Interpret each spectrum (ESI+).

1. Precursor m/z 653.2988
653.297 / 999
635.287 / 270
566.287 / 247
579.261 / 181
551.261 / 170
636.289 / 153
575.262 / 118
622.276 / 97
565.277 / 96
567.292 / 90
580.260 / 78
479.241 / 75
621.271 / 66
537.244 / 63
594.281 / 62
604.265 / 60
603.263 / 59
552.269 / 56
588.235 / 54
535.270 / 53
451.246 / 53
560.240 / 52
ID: Likely formula C37H40N4O7 ([M+H]+, ion C37H41N4O7+). tR 4.3 min.

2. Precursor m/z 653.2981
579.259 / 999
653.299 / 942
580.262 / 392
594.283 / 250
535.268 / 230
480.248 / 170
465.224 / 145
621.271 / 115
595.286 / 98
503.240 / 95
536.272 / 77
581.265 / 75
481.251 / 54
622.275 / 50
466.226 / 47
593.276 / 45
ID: Likely formula C37H40N4O7 ([M+H]+, ion C37H41N4O7+). tR 4.3 min.
Chance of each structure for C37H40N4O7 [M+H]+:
- C=Cc1c2[nH]c(c1C)C=C1N=C(C(=C(O)C(=O)OC)C3=NC(=CC4=NC(=C2)C(C)=C4CC)C(C)=C3C(=O)OC)C(CCC(=O)OC)C1C 0.13
- not listed 0.87
Fragment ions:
- 480.248: C27H34N3O5+
- 579.259: C34H35N4O5+ (C3H6O2 lost)
- 593.276: C35H37N4O5+ (C2H4O2 lost)
- 594.283: C35H38N4O5+•
- 621.271: C36H37N4O6+ (CH4O lost)
- 653.299: C37H41N4O7+ (precursor)

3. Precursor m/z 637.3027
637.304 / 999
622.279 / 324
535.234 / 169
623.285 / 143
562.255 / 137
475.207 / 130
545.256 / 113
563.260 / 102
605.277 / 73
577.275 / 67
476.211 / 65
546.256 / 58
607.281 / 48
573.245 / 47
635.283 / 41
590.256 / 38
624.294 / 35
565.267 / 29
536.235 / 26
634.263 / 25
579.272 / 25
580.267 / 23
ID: Likely formula C37H40N4O6 ([M+H]+, ion C37H41N4O6+). Class: Tetrapyrroles and derivatives. This scan alone may not settle the call. tR 4.3 min.
Chance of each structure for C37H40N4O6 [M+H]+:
- C=Cc1c(C)c2cc3[nH]c(cc4nc(c(CC(=O)OC)c5nc(cc1[nH]2)C(C)=C5C(=O)OC)C(CCC(=O)OC)C4C)c(C)c3C=C 0.30
- C=Cc1cc2cc3[nH]c(cc4nc(cc5nc(cc1[nH]2)C(C)=C5CCC(=O)OC)C(CCC(=O)OC)=C4C)c(C)c3CCC(=O)OC 0.03
- not listed 0.67
Fragment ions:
- 535.234: C32H31N4O4+
- 605.277: C36H37N4O5+ (CH4O lost)
- 622.279: C36H38N4O6+•
- 623.285: C36H39N4O6+ (CH2 lost)
- 624.294: C36H40N4O6+•
- 637.304: C37H41N4O6+ (precursor)

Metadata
Species: Pseudo-nitzschia multistriata
MS platform: impact HD
Study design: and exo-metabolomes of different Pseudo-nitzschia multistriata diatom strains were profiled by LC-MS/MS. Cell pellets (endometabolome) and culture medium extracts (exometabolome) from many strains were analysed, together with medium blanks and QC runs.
Run details: material: cells (endometabolome)
Dataset: Pseudo-nitzschia multistriata
